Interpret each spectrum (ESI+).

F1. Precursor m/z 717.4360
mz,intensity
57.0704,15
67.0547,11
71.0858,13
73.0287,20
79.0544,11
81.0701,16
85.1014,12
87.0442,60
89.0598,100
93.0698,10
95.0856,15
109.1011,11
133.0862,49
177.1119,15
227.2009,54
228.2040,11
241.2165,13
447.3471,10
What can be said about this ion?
Small ions: 109.1011 C8H13+, 95.0856 C7H11+, 93.0698 C7H9+, 89.0598 C4H9O2+, 87.0442 C4H7O2+, 85.1014 C6H13+, 81.0701 C6H9+, 79.0544 C6H7+, 73.0287 C3H5O2+, 71.0858 C5H11+, 67.0547 C5H7+, 57.0704 C4H9+. RT 7.0 min.

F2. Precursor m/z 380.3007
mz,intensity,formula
57.0704,25,C4H9+
71.0859,30,C5H11+
73.0288,60,C3H5O2+
73.0653,3,
81.0702,7,C6H9+
85.1014,25,C6H13+
89.0599,100,C4H9O2+
95.0858,8,C7H11+
107.0705,6,C4H11O3+
109.1014,8,C8H13+
117.0549,8,C5H9O3+
123.1169,7,C9H15+
133.0862,34,
151.0966,8,C6H15O4+
177.1120,6,
179.1798,3,
195.1230,25,C8H19O5+
335.2794,26,C18H39O5+ loss of CH3NO
What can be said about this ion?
Likely formula C19H38O6 ([M+NH4]+, ion C19H42NO6+). Confidence 0.85. RT 7.1 min.

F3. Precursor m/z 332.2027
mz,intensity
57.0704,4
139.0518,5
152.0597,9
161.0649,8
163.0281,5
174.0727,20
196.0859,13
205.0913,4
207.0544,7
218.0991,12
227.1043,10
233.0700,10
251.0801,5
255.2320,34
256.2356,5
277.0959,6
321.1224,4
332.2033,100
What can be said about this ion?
Small ions: 57.0704 C4H9+. RT 7.5 min.

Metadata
Instrument: Q Exactive
Study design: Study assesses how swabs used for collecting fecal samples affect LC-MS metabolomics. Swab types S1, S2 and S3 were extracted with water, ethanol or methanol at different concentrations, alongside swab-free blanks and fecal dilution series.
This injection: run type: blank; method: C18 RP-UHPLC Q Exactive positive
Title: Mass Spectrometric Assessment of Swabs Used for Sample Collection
